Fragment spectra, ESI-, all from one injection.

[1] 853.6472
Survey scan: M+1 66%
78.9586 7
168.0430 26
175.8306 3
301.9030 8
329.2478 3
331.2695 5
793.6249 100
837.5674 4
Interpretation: Likely the lipid SM 42:4;O2 (C47H89N2O6P, [M+HCOO]-). (p = 0.86). RT = 11.0 min Collision energy 25.
Peak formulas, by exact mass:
- 78.9586 O3P-
- 168.0430 C4H11NO4P-
- 793.6249 C46H86N2O6P- (C2H4O2 lost)

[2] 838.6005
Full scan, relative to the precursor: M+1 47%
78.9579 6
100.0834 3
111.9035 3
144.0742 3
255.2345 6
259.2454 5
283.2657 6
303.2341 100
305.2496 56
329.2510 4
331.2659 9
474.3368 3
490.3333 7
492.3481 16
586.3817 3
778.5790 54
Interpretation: Likely formula C46H84NO7P ([M+HCOO]-, ion C47H85NO9P-). (p = 0.88). RT = 11.1 min Collision energy 25.
Peak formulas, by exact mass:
- 255.2345 C16H31O2-
- 283.2657 C18H35O2-
- 303.2341 C20H31O2-
- 305.2496 C20H33O2-
- 331.2659 C22H35O2-
- 492.3481 C25H51NO6P-
- 778.5790 C45H81NO7P- (C2H4O2 lost)

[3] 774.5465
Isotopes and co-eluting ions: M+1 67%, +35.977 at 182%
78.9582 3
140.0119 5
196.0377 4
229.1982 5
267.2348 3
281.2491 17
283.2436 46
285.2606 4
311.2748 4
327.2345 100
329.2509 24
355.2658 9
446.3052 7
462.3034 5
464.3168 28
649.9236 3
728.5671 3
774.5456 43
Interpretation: Tentatively the lipid PE O-40:7 (C45H78NO7P, [M-H]-). (p = 0.56). RT = 11.1 min Collision energy 25.
Peak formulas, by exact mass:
- 140.0119 C2H7NO4P-
- 196.0377 C5H11NO5P-
- 281.2491 C18H33O2-
- 283.2436 C21H31-
- 285.2606 C21H33-
- 327.2345 C22H31O2-
- 355.2658 C24H35O2-
- 446.3052 C23H45NO5P-
- 464.3168 C23H47NO6P-
- 774.5456 precursor

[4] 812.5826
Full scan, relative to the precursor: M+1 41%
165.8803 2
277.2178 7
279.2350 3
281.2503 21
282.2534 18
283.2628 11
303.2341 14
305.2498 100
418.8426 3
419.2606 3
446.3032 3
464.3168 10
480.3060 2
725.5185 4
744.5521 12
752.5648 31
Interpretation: Likely formula C44H82NO7P ([M+HCOO]-, ion C45H83NO9P-). This scan alone may not settle the call. (p = 0.91). RT = 11.0 min Collision energy 25.
Peak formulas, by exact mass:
- 277.2178 C18H29O2-
- 281.2503 C18H33O2-
- 303.2341 C20H31O2-
- 305.2498 C20H33O2-
- 464.3168 C23H47NO6P-

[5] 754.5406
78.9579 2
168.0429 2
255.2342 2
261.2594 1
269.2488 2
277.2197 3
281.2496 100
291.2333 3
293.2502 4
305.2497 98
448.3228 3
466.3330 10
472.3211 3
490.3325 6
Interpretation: Likely the lipid PC 34:3 (C42H78NO8P, [M-H]-). (p = 0.79) The spectrum may be mixed. RT = 11.1 min Collision energy 25.
Peak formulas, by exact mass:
- 281.2496 C18H33O2-
- 293.2502 C19H33O2-
- 305.2497 C20H33O2-
- 466.3330 C23H49NO6P-
- 490.3325 C25H49NO6P-

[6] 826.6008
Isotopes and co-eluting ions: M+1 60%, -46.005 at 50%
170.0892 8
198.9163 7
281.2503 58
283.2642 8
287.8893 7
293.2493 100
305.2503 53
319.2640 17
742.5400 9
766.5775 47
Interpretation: Ion formula probably C46H85NO9P-. This scan alone may not settle the call. (p = 0.75). RT = 11.0 min Collision energy 25.
Peak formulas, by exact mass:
- 281.2503 C18H33O2-
- 283.2642 C18H35O2-
- 293.2493 C19H33O2-
- 305.2503 C20H33O2-
- 742.5400 C41H77NO8P- (C5H8O lost)
- 766.5775 C44H81NO7P- (C2H4O2 lost)

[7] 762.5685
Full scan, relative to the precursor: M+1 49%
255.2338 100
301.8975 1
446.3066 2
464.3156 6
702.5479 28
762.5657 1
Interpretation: Likely formula C40H80NO7P ([M+HCOO]-, ion C41H81NO9P-). (p = 0.90). RT = 11.1 min Collision energy 25.
Peak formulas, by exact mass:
- 255.2338 C16H31O2-
- 464.3156 C23H47NO6P-
- 702.5479 C39H77NO7P- (C2H4O2 lost)
- 762.5657 precursor

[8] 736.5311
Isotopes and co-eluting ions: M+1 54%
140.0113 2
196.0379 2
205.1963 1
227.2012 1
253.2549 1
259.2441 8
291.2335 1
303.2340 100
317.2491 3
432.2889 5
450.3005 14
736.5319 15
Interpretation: Ion formula probably C42H75NO7P-. RT = 10.9 min Collision energy 25.
Peak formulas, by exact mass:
- 259.2441 C19H31-
- 303.2340 C20H31O2-
- 432.2889 C22H43NO5P-
- 450.3005 C22H45NO6P-
- 736.5319 precursor

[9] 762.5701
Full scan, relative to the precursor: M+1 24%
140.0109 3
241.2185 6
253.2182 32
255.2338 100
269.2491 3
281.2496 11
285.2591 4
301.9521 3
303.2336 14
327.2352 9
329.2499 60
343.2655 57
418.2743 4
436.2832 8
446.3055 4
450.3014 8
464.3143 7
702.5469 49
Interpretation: Likely formula C40H80NO7P ([M+HCOO]-, ion C41H81NO9P-). (p = 0.83). RT = 10.9 min Collision energy 25.
Peak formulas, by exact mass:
- 241.2185 C15H29O2-
- 253.2182 C16H29O2-
- 255.2338 C16H31O2-
- 281.2496 C18H33O2-
- 285.2591 C21H33-
- 303.2336 C20H31O2-
- 329.2499 C22H33O2-
- 343.2655 C23H35O2-
- 418.2743 C21H41NO5P-
- 446.3055 C23H45NO5P-
- 450.3014 C22H45NO6P-
- 702.5469 C39H77NO7P- (C2H4O2 lost)

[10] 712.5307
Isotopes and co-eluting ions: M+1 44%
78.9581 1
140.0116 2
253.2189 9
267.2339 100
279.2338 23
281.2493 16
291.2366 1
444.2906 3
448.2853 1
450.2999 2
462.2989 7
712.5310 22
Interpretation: Ion formula probably C40H75NO7P-. RT = 10.9 min Collision energy 25.
Peak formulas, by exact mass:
- 253.2189 C16H29O2-
- 267.2339 C17H31O2-
- 279.2338 C18H31O2-
- 281.2493 C18H33O2-
- 712.5310 precursor

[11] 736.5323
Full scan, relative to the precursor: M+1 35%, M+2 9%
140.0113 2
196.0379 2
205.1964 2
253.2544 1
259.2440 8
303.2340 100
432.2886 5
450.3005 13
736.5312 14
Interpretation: Ion formula probably C42H75NO7P-. RT = 11.0 min Collision energy 25.
Peak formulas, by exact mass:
- 259.2440 C19H31-
- 303.2340 C20H31O2-
- 432.2886 C22H43NO5P-
- 450.3005 C22H45NO6P-
- 736.5312 precursor

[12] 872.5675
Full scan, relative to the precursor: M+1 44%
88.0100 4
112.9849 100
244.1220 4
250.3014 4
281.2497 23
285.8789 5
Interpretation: Likely the lipid PC 34:1 (C42H82NO8P, [M+CF3COO]-). Another ion of the same compound would help confirm this. (p = 0.81). RT = 10.9 min Collision energy 25.
Peak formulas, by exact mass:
- 281.2497 C18H33O2-

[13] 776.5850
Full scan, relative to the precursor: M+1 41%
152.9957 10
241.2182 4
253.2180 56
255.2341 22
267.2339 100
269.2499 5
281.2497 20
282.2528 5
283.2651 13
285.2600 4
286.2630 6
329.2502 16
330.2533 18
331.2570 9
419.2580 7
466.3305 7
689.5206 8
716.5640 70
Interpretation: Tentatively the lipid PC O-33:1 (C41H82NO7P, [M+HCOO]-). (p = 0.63). RT = 10.9 min Collision energy 25.
Peak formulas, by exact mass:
- 152.9957 C3H6O5P-
- 241.2182 C15H29O2-
- 253.2180 C16H29O2-
- 255.2341 C16H31O2-
- 267.2339 C17H31O2-
- 269.2499 C17H33O2-
- 281.2497 C18H33O2-
- 283.2651 C18H35O2-
- 285.2600 C21H33-
- 329.2502 C22H33O2-
- 419.2580 C21H40O6P-
- 466.3305 C23H49NO6P-
- 716.5640 C40H79NO7P- (C2H4O2 lost)

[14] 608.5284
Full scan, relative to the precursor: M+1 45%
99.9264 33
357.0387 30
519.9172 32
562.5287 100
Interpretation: Ion formula probably C37H70NO5-. RT = 11.0 min Collision energy 25.

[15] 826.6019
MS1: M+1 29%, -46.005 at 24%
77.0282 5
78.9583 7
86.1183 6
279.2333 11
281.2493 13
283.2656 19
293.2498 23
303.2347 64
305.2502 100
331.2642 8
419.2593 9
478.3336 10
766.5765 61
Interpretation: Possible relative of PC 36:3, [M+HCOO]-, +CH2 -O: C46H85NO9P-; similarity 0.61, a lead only. RT = 10.9 min Collision energy 25.

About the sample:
Organism: Homo sapiens
Instrument: ABI Sciex 6600 TripleTOF
Study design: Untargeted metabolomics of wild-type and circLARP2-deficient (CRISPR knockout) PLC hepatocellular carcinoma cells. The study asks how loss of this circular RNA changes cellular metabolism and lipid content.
Material: Cultured cells
Strain: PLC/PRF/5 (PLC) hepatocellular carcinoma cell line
Genotype: circLARP2 knockout
Sample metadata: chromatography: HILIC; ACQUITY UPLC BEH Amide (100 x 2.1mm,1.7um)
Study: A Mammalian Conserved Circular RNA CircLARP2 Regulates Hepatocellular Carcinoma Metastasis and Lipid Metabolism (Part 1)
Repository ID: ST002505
